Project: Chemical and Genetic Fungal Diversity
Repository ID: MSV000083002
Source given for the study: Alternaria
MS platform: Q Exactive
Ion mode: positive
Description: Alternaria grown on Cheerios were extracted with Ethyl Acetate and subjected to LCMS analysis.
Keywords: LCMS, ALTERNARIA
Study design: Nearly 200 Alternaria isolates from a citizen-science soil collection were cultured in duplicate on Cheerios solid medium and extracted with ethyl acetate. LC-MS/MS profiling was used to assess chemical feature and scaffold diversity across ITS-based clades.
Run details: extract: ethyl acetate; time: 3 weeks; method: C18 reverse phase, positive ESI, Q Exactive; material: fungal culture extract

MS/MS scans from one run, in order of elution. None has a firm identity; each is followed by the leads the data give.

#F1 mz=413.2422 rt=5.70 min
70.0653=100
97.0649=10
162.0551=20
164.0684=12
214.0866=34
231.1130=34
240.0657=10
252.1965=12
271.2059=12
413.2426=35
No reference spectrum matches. Tentative formulas, best first: C24H33N2O4+ (score 0.44, explains 87%). Fragments with one fitting formula: 97.0649 C6H9O+, 70.0653 C4H8N+.

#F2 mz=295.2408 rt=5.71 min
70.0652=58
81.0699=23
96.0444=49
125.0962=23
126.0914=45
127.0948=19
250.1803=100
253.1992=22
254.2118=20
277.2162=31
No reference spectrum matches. Formula: undetermined. Fragments with one fitting formula: 81.0699 C6H9+, 70.0652 C4H8N+.

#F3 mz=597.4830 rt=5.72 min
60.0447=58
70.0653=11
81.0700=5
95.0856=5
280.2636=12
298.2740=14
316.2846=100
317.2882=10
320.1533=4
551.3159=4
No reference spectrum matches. Tentative formulas, best first: C34H65N2O6+ (score 0.32, explains 85%). Fragments with one fitting formula: 95.0856 C7H11+, 70.0653 C4H8N+, 60.0447 C2H6NO+.

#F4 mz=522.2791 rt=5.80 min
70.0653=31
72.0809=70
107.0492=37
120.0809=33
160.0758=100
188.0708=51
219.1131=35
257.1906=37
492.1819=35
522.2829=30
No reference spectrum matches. Tentative formulas, best first: C24H41N3NaO8+ (score 0.16, explains 91%). Fragments with one fitting formula: 120.0809 C8H10N+, 107.0492 C7H7O+, 72.0809 C4H10N+, 70.0653 C4H8N+.

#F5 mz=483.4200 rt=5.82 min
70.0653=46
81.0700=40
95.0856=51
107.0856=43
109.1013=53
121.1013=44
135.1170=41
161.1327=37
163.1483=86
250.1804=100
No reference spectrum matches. Formula: undetermined. Fragments with one fitting formula: 163.1483 C12H19+, 161.1327 C12H17+, 135.1170 C10H15+, 121.1013 C9H13+, 109.1013 C8H13+, 107.0856 C8H11+, 95.0856 C7H11+, 81.0700 C6H9+, 70.0653 C4H8N+.

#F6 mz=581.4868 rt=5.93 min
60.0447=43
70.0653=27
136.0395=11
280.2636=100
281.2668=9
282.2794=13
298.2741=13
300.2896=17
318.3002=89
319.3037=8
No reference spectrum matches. Formula: undetermined. Fragments with one fitting formula: 70.0653 C4H8N+, 60.0447 C2H6NO+.

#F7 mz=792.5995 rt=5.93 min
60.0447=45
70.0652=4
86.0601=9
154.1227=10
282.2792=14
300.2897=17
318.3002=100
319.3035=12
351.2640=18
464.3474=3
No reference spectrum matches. Formula: undetermined. Fragments with one fitting formula: 154.1227 C9H16NO+, 86.0601 C4H8NO+, 60.0447 C2H6NO+.

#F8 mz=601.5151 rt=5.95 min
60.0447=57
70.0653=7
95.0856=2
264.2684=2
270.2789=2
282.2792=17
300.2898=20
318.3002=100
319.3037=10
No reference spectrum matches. Tentative formulas, best first: C34H69N2O6+ (score 0.70, explains 88%). Assuming C34H69N2O6+: fragment formulas: 318.3002 C18H40NO3+, 300.2898 C18H38NO2+, 282.2792 C18H36NO+, 70.0653 C4H8N+, 60.0447 C2H6NO+.

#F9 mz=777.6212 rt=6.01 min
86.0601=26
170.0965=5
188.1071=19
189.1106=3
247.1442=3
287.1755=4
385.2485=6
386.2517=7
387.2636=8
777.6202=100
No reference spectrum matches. Formula: undetermined. Fragments with one fitting formula: 170.0965 C12H12N+, 86.0601 C4H8NO+.

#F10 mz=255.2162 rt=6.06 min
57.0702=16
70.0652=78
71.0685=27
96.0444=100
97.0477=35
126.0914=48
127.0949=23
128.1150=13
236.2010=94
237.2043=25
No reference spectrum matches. Formula: undetermined. Fragments with one fitting formula: 126.0914 C7H12NO+, 96.0444 C5H6NO+, 70.0652 C4H8N+, 57.0702 C4H9+.

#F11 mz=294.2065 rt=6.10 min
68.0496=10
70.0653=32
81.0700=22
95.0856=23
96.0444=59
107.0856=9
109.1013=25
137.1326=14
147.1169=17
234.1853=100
C17H28NO3+; most likely C17H27NO3 as [M+H]+. No structure assigned.
Annotated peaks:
m/z 234.1853 C15H24NO+
m/z 147.1169 C11H15+
m/z 137.1326 C10H17+
m/z 109.1013 C8H13+
m/z 107.0856 C8H11+
m/z 96.0444 C5H6NO+
m/z 95.0856 C7H11+
m/z 81.0700 C6H9+
m/z 70.0653 C4H8N+
m/z 68.0496 C4H6N+

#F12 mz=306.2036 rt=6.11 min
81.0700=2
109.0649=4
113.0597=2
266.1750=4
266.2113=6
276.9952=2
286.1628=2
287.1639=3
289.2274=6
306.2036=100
Ion formula C16H29NNaO3+; adduct and structure open. This ion alone may not settle the call.
Annotated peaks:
m/z 306.2036 C16H29NNaO3+ precursor
m/z 266.2113 C16H28NO2+
m/z 113.0597 C6H9O2+
m/z 109.0649 C7H9O+
m/z 81.0700 C6H9+

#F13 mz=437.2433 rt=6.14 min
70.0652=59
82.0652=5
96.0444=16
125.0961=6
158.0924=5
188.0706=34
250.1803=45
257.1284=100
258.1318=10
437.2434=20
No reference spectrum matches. Tentative formulas, best first: C18H37N4O6S+ (score 0.39, explains 100%). Fragments with one fitting formula: 125.0961 C8H13O+, 96.0444 C5H6NO+, 82.0652 C5H8N+, 70.0652 C4H8N+.

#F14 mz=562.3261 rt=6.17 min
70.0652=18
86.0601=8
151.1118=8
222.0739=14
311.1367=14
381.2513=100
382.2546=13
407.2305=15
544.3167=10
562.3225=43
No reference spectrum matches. Formula: undetermined. Fragments with one fitting formula: 151.1118 C10H15O+, 86.0601 C4H8NO+, 70.0652 C4H8N+.

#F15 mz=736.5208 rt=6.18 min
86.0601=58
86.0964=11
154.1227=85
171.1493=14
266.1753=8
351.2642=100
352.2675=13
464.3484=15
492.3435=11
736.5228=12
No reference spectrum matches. Formula: undetermined. Fragments with one fitting formula: 171.1493 C9H19N2O+, 154.1227 C9H16NO+, 86.0964 C5H12N+, 86.0601 C4H8NO+.

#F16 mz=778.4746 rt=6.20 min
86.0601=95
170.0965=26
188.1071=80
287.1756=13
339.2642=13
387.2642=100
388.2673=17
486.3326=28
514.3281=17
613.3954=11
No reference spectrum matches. Formula: undetermined. Fragments with one fitting formula: 170.0965 C12H12N+, 86.0601 C4H8NO+.

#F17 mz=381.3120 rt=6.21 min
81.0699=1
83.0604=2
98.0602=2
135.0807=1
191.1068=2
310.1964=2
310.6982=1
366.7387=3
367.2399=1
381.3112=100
Best ion formula, uncertain: C22H41N2O3+. The call may need more than this one scan.
Annotated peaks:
m/z 381.3112 C22H41N2O3+ precursor
m/z 191.1068 C12H15O2+
m/z 135.0807 C9H11O+
m/z 98.0602 C5H8NO+
m/z 83.0604 C4H7N2+
m/z 81.0699 C6H9+

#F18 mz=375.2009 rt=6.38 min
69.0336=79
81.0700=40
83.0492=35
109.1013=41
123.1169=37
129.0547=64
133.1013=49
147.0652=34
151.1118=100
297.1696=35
Best ion formula, uncertain: C18H31O8+.
Annotated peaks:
m/z 297.1696 C16H25O5+
m/z 151.1118 C10H15O+
m/z 147.0652 C6H11O4+
m/z 133.1013 C10H13+
m/z 129.0547 C6H9O3+
m/z 123.1169 C9H15+
m/z 109.1013 C8H13+
m/z 83.0492 C5H7O+
m/z 81.0700 C6H9+
m/z 69.0336 C4H5O+

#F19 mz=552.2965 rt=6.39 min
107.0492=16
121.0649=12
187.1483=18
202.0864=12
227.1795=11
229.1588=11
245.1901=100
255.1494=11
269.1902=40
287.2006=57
Best ion formula, uncertain: C32H42NO7+. This ion alone may not settle the call.
Annotated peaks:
m/z 287.2006 C19H27O2+
m/z 269.1902 C19H25O+
m/z 245.1901 C17H25O+
m/z 229.1588 C16H21O+
m/z 227.1795 C17H23+
m/z 202.0864 C12H12NO2+
m/z 187.1483 C14H19+
m/z 121.0649 C8H9O+
m/z 107.0492 C7H7O+

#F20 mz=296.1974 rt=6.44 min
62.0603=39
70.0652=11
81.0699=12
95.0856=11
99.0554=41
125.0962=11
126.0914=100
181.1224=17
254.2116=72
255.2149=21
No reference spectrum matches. Formula: undetermined. Fragments with one fitting formula: 126.0914 C7H12NO+, 125.0962 C8H13O+, 99.0554 C4H7N2O+, 95.0856 C7H11+, 81.0699 C6H9+, 70.0652 C4H8N+, 62.0603 C2H8NO+.

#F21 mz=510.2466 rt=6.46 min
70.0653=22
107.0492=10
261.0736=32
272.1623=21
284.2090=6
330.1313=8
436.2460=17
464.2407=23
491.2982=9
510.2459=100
Best ion formula, uncertain: C27H37NNaO7+.
Annotated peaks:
m/z 510.2459 C27H37NNaO7+ precursor
m/z 464.2407 C26H35NNaO5+
m/z 436.2460 C25H35NNaO4+
m/z 330.1313 C16H21NNaO5+
m/z 272.1623 C15H23NNaO2+
m/z 261.0736 C12H14NaO5+
m/z 107.0492 C7H7O+
m/z 70.0653 C4H8N+

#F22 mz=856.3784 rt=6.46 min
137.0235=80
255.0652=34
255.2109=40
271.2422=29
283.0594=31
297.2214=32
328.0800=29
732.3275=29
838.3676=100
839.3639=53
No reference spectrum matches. Formula: undetermined. Precursor loses H2O to 838.3676.

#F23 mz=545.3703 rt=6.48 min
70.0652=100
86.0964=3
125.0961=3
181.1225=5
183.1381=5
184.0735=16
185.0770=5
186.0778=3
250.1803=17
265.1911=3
Best ion formula, uncertain: C30H49N4O5+.
Annotated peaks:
m/z 250.1803 C15H24NO2+
m/z 184.0735 C9H12O4+•
m/z 183.1381 C11H19O2+
m/z 181.1225 C11H17O2+
m/z 70.0652 C4H8N+

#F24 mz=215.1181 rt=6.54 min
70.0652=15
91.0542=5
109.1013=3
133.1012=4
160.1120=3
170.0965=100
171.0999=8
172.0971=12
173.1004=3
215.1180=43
C13H15N2O+; most likely C13H14N2O as [M+H]+. No structure assigned.
Possible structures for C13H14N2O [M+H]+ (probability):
N-(2,3,4,9-tetrahydro-1H-carbazol-1-yl)formamide, O=CNC1CCCc2c1[nH]c1ccccc21 0.21
2,3,4,9-tetrahydro-1H-carbazole-1-carboxamide, NC(=O)C1CCCc2c1[nH]c1ccccc21 0.06
O=CN1CCCC1c1c[nH]c2ccccc12 (in silico) 0.03
N-(2,3,4,9-tetrahydro-1H-carbazol-4-yl)formamide, O=CNC1CCCc2[nH]c3ccccc3c21 0.03
something else 0.67
Annotated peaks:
m/z 215.1180 C13H15N2O+ precursor
m/z 170.0965 C12H12N+
m/z 133.1012 C10H13+
m/z 91.0542 C7H7+
m/z 70.0652 C4H8N+

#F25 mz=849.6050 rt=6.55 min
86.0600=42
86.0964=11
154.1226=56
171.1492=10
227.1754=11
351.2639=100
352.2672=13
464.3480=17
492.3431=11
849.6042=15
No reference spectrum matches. Formula: undetermined. Fragments with one fitting formula: 171.1492 C9H19N2O+, 154.1226 C9H16NO+, 86.0964 C5H12N+, 86.0600 C4H8NO+.

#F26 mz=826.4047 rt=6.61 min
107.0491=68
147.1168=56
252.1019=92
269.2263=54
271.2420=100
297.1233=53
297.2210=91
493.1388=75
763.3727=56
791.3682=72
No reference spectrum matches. Formula: undetermined. Precursor loses H2O + NH3 to 791.3682. Fragments with one fitting formula: 147.1168 C11H15+, 107.0491 C7H7O+.

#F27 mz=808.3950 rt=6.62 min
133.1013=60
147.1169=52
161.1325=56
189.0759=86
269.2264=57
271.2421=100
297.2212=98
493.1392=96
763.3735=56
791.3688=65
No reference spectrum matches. Formula: undetermined. Precursor loses NH3 to 791.3688, CH3NO to 763.3735. Fragments with one fitting formula: 161.1325 C12H17+, 147.1169 C11H15+, 133.1013 C10H13+.

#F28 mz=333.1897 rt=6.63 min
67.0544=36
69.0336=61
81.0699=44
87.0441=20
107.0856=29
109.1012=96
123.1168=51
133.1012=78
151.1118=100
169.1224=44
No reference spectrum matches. Formula: undetermined. Fragments with one fitting formula: 169.1224 C10H17O2+, 151.1118 C10H15O+, 133.1012 C10H13+, 123.1168 C9H15+, 109.1012 C8H13+, 107.0856 C8H11+, 87.0441 C4H7O2+, 81.0699 C6H9+, 69.0336 C4H5O+, 67.0544 C5H7+.

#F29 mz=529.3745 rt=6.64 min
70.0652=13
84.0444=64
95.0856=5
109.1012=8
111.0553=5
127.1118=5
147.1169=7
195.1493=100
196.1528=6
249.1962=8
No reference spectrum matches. Tentative formulas, best first: C30H49N4O4+ (score 0.18, explains 96%). Fragments with one fitting formula: 147.1169 C11H15+, 127.1118 C8H15O+, 111.0553 C5H7N2O+, 109.1012 C8H13+, 95.0856 C7H11+, 84.0444 C4H6NO+, 70.0652 C4H8N+.

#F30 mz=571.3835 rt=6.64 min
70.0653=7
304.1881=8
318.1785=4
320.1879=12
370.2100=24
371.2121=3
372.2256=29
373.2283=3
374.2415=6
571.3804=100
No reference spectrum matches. Formula: undetermined. Fragments with one fitting formula: 70.0653 C4H8N+.
